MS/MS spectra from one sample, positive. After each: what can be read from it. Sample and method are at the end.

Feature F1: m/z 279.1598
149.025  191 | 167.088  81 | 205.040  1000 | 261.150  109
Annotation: Tentative composition C16H23O4+. This scan alone may not settle the call. Some main peaks are unassigned, so the spectrum may be mixed. Retention 12.2 min.

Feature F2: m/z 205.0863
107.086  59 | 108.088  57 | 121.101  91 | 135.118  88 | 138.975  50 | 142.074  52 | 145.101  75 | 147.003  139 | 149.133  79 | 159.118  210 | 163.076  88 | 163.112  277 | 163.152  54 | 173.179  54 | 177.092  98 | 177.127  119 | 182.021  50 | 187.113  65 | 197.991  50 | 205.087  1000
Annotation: Tentative composition C12H13O3+. This scan alone may not settle the call. Retention 12.3 min.

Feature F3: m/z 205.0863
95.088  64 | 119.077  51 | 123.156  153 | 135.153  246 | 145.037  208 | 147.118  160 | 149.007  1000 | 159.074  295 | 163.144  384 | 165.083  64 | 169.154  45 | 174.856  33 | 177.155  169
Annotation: Ion formula C12H13O3+; adduct and structure open. May be an in-source fragment. Some main peaks are unassigned, so the spectrum may be mixed. Retention 12.3 min.

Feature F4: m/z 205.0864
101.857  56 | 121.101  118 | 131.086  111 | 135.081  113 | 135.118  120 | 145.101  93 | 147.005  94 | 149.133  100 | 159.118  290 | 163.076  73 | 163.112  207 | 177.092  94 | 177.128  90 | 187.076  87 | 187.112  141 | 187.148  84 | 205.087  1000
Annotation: Tentative composition C12H13O3+. This scan alone may not settle the call. Retention 12.4 min.

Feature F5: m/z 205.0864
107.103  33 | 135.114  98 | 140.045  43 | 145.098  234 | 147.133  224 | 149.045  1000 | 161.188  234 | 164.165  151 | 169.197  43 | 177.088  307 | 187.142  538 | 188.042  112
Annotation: Tentative composition C12H13O3+. This scan alone may not settle the call. Some main peaks are unassigned, so the spectrum may be mixed. Retention 12.4 min.

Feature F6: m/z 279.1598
149.024  1000 <C8H5O3+> | 279.157  122 <C16H23O4+ precursor>
Annotation: Ion C16H23O4+, likely [M+H]+ of C16H22O4; structure open. Class: Benzene and substituted derivatives. Estimated probability 0.86. Retention 12.5 min.
Ranked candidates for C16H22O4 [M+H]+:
- Dibutyl phthalate, CCCCOC(=O)c1ccccc1C(=O)OCCCC (0.30)
- Octyl hydrogen phthalate, CCCCCCCCOC(=O)c1ccccc1C(=O)O (0.06)
- Diisobutyl phthalate, CC(C)COC(=O)c1ccccc1C(=O)OCC(C)C (0.04)
- something else (0.60)

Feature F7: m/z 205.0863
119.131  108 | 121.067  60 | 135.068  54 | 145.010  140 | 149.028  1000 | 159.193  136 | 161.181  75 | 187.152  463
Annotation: Tentative composition C12H13O3+. This scan alone may not settle the call. Some main peaks are unassigned, so the spectrum may be mixed. Retention 12.6 min.

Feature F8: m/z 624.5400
117.091  50 <C6H13O2+> | 133.086  1000 | 141.164  46 <C10H21+> | 177.113  386 | 195.124  33 | 221.139  91 | 239.150  93 <C10H23O6+> | 273.244  40 | 283.176  100 <C12H27O7+> | 327.202  565 <C14H31O8+> | 467.359  91 <C24H51O8+> | 624.543  153 <C34H74NO8+ precursor>
Annotation: Tentative composition C34H74NO8+. Estimated probability 0.52. Retention 12.6 min.
Ranked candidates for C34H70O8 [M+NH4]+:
- CCCCCCCCCCOCCOCCOCCOCCOCCOCCOCCOCCCCCCCCCC (0.29)
- something else (0.71)

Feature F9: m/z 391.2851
99.044  62 <C5H7O2+> | 114.067  36 | 149.024  1000 <C8H5O3+> | 150.027  461
Annotation: Tentatively Dioctyl Phthalate, CCCCCCCCOC(=O)c1ccccc1C(=O)OCCCCCCCC or a related isomer (C24H38O4, [M+H]+). Class: Benzene and substituted derivatives. Estimated probability 0.57. Retention 12.6 min.
Ranked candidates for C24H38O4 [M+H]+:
- Diisooctyl phthalate, CC(C)CCCCCOC(=O)c1ccccc1C(=O)OCCCCCC(C)C (0.07)
- Dioctyl Phthalate, CCCCCCCCOC(=O)c1ccccc1C(=O)OCCCCCCCC (0.06)
- Di-n-2-propylpentylphthalate, CCCC(CCC)COC(=O)c1ccccc1C(=O)OCC(CCC)CCC (0.05)
- something else (0.82)

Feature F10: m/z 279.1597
149.024  1000 <C8H5O3+> | 279.158  125 <C16H23O4+ precursor>
Annotation: Tentatively Dibutyl phthalate, CCCCOC(=O)c1ccccc1C(=O)OCCCC or a related isomer (C16H22O4, [M+H]+). Estimated probability 0.52. Retention 12.7 min.
Ranked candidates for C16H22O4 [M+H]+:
- Dibutyl phthalate, CCCCOC(=O)c1ccccc1C(=O)OCCCC (0.52)
- Diisobutyl phthalate, CC(C)COC(=O)c1ccccc1C(=O)OCC(C)C (0.07)
- MEHP, CCCCC(CC)COC(=O)c1ccccc1C(=O)O (0.05)
- something else (0.36)

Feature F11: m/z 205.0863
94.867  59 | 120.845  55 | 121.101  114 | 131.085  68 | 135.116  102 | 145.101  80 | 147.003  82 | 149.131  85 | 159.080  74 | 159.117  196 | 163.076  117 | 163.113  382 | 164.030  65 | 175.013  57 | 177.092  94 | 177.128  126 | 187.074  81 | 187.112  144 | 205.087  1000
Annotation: Tentative composition C12H13O3+. This scan alone may not settle the call. Retention 12.7 min.

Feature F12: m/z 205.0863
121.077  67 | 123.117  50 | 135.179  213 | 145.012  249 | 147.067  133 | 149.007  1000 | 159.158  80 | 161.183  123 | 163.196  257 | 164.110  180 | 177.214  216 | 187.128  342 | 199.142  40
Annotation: Tentative composition C12H13O3+. This scan alone may not settle the call. Some main peaks are unassigned, so the spectrum may be mixed. Retention 12.7 min.

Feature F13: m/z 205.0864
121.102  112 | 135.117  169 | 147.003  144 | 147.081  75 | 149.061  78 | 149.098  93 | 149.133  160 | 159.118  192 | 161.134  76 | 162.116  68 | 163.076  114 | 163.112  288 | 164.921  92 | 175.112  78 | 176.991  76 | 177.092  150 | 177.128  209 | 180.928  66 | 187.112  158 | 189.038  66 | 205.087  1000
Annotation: Tentative composition C12H13O3+. This scan alone may not settle the call. Retention 12.9 min.

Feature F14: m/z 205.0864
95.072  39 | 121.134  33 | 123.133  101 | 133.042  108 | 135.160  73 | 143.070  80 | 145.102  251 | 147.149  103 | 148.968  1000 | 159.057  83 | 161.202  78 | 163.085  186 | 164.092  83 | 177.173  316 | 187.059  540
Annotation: Tentative composition C12H13O3+. This scan alone may not settle the call. Some main peaks are unassigned, so the spectrum may be mixed. Retention 12.9 min.

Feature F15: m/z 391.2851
71.050  169 <C4H7O+> | 72.058  66 | 113.133  373 <C8H17+> | 114.124  211 | 149.024  1000 <C8H5O3+> | 150.089  574 | 167.107  235 <C10H15O2+> | 168.091  77 | 171.200  36 | 181.227  37 | 182.213  40 | 262.233  134 | 279.188  590 | 280.170  885 | 332.148  61 | 333.249  52 | 335.250  43 | 337.357  33 | 351.250  66 | 357.250  74 | 374.157  145 | 375.223  206
Annotation: Ion C24H39O4+, likely [M+H]+ of C24H38O4; structure open. Class: Benzene and substituted derivatives. Estimated probability 0.73. Retention 12.9 min.
Ranked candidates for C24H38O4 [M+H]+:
- bis(3-methylheptan-3-yl) benzene-1,2-dicarboxylate, CCCCC(C)(CC)OC(=O)c1ccccc1C(=O)OC(C)(CC)CCCC (0.05)
- Diisooctyl phthalate, CC(C)CCCCCOC(=O)c1ccccc1C(=O)OCCCCCC(C)C (0.04)
- Dioctyl Phthalate, CCCCCCCCOC(=O)c1ccccc1C(=O)OCCCCCCCC (0.04)
- bis(4,4-dimethylhexyl) benzene-1,2-dicarboxylate, CCC(C)(C)CCCOC(=O)c1ccccc1C(=O)OCCCC(C)(C)CC (0.04)
- something else (0.83)

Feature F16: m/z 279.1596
149.024  1000 <C8H5O3+> | 279.157  95 <C16H23O4+ precursor>
Annotation: Tentatively Dibutyl phthalate, CCCCOC(=O)c1ccccc1C(=O)OCCCC or a related isomer (C16H22O4, [M+H]+). Estimated probability 0.51. Retention 12.9 min.
Ranked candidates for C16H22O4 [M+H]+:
- Dibutyl phthalate, CCCCOC(=O)c1ccccc1C(=O)OCCCC (0.51)
- Diisobutyl phthalate, CC(C)COC(=O)c1ccccc1C(=O)OCC(C)C (0.07)
- MEHP, CCCCC(CC)COC(=O)c1ccccc1C(=O)O (0.05)
- something else (0.37)

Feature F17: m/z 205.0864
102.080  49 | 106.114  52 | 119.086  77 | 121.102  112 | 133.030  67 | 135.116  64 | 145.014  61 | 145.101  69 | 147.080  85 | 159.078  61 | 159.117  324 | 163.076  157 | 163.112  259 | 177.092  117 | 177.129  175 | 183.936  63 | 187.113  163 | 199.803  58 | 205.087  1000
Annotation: Tentative composition C12H13O3+. This scan alone may not settle the call. Retention 13.1 min.

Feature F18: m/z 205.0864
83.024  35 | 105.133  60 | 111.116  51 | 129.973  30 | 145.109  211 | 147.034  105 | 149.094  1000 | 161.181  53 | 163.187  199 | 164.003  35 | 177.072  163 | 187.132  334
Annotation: Tentative composition C12H13O3+. This scan alone may not settle the call. Some main peaks are unassigned, so the spectrum may be mixed. Retention 13.1 min.

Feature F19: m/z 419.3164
149.024  1000 <C8H5O3+> | 167.034  38 | 358.445  57
Annotation: Tentatively Diisononyl phthalate, CC(C)CCCCCCOC(=O)c1ccccc1C(=O)OCCCCCCC(C)C or a related isomer (C26H42O4, [M+H]+). Class: Benzene and substituted derivatives. Estimated probability 0.51. Retention 13.1 min.
Ranked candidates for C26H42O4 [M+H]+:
- Diisononyl phthalate, CC(C)CCCCCCOC(=O)c1ccccc1C(=O)OCCCCCCC(C)C (0.51)
- 2-(16-methylheptadecoxycarbonyl)benzoic acid, CC(C)CCCCCCCCCCCCCCCOC(=O)c1ccccc1C(=O)O (0.05)
- Octyl decyl phthalate, CCCCCCCCCCOC(=O)c1ccccc1C(=O)OCCCCCCCC (0.03)
- something else (0.41)

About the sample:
Instrument: LTQ Velos ETD
Method: LC-MS/MS lipidomics, positive mode
Run type: pooled QC
Title: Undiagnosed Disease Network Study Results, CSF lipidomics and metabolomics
